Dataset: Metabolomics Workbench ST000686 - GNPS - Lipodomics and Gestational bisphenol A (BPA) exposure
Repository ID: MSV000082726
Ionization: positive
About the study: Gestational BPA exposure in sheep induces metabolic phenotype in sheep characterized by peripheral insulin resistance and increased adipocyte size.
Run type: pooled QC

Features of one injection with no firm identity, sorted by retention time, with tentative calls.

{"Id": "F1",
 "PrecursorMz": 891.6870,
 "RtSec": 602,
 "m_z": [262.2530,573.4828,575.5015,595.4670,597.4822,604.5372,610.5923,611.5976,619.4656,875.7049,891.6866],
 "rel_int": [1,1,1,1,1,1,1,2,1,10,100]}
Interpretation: Composition C55H96KO6+; not identified further. This ion alone may not settle the call.

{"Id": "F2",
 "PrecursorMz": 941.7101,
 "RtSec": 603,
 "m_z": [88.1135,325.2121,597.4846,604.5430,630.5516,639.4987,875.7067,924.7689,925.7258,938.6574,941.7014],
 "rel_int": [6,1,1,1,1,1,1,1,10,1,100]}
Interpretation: Tentative composition C59H98KO6+. This ion alone may not settle the call.

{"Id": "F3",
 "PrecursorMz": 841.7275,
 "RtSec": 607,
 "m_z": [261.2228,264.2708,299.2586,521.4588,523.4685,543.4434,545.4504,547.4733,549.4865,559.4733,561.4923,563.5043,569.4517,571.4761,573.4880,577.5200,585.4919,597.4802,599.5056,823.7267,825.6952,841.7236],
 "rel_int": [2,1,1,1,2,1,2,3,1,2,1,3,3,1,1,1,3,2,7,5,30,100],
 "ann": ["C18H29O+","","C18H35O3+","","","C35H59O4+","","C35H63O4+","C35H65O4+","C36H63O4+","","C36H67O4+","","C37H63O4+","C37H65O4+","","C38H65O4+","","C39H67O4+","","C53H93O6+ (loss of CH4)","C54H97O6+ (precursor)"]}
Interpretation: Tentative composition C54H97O6+. This ion alone may not settle the call. Confidence 0.65.

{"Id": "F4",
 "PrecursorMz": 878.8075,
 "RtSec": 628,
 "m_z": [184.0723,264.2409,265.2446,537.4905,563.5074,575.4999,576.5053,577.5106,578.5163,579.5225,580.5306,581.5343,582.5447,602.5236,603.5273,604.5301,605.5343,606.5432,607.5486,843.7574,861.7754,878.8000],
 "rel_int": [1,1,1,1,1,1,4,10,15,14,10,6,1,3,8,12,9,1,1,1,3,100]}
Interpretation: Tentative composition C55H106NO6+. What was isolated is the M+2 isotope of that ion. Confidence 0.74.

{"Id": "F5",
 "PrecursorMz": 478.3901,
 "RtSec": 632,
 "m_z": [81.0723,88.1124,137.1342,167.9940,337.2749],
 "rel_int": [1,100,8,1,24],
 "ann": ["","C5H14N+","","","C21H37O3+"]}
Interpretation: Tentative composition C29H52NO4+. Class: Steroids and steroid derivatives. Confidence 0.78.

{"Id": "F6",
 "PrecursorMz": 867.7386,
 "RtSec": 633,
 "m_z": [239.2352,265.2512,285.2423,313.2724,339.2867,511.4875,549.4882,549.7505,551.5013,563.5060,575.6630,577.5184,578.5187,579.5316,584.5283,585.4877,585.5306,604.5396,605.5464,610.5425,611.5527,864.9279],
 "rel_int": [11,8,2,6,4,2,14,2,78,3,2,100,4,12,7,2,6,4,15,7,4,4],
 "ann": ["","","","C19H37O3+","","","","","","","","","","","","","","","C37H74NaO4+","","",""]}
Interpretation: Tentative composition C54H100NaO6+.

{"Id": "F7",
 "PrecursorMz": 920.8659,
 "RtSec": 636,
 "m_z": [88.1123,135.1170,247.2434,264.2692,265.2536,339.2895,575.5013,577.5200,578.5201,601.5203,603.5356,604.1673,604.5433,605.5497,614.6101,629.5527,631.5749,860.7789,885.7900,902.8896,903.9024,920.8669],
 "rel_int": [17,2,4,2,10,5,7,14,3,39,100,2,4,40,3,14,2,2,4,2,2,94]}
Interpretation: Tentative composition C58H114NO6+.

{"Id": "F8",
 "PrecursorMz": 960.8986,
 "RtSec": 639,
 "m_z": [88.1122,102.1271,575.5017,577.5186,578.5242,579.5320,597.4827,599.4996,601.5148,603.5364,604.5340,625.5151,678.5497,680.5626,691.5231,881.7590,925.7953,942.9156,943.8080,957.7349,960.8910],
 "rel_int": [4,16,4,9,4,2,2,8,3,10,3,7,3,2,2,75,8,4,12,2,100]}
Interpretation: Tentative composition C61H118NO6+. A better scan would help confirm this.

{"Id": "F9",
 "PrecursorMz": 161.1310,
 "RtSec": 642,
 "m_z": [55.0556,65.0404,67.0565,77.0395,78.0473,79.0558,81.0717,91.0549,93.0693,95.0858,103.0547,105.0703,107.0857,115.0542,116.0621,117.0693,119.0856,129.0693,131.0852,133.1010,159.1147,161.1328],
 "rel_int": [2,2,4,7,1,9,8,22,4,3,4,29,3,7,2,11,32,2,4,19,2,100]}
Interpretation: Small ions: 133.1010 C10H13+, 131.0852 C10H11+, 119.0856 C9H11+, 117.0693 C9H9+, 107.0857 C8H11+, 105.0703 C8H9+, 103.0547 C8H7+, 95.0858 C7H11+, 93.0693 C7H9+.

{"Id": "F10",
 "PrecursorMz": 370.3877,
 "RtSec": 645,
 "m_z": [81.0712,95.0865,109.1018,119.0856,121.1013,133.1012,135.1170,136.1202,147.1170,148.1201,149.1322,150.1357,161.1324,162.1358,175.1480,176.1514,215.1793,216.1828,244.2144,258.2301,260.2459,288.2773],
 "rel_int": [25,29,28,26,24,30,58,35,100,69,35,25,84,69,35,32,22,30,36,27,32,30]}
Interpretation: Small ions: 161.1324 C12H17+, 149.1322 C11H17+, 147.1170 C11H15+, 135.1170 C10H15+, 133.1012 C10H13+, 121.1013 C9H13+, 119.0856 C9H11+, 109.1018 C8H13+, 95.0865 C7H11+.

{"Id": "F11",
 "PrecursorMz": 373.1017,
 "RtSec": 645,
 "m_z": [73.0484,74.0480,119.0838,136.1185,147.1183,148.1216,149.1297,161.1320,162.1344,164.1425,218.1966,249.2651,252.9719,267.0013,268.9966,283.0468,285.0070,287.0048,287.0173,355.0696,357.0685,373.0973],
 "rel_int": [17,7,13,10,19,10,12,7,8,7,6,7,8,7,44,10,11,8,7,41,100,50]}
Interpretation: Small ions: 161.1320 C12H17+.

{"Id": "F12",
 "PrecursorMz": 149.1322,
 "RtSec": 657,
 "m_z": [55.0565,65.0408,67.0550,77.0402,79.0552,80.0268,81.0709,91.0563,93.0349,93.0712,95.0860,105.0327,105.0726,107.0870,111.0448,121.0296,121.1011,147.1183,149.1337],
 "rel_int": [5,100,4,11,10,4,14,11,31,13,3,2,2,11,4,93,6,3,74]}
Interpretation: Tentative composition C11H17+. A better scan would help confirm this.

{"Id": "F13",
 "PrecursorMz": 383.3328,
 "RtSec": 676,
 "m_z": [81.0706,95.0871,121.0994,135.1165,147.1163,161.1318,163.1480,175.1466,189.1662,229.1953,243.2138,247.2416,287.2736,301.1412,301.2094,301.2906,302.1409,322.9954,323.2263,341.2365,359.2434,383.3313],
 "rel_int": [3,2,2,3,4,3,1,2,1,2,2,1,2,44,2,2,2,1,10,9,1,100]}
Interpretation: Small ions: 161.1318 C12H17+, 147.1163 C11H15+, 135.1165 C10H15+, 81.0706 C6H9+.
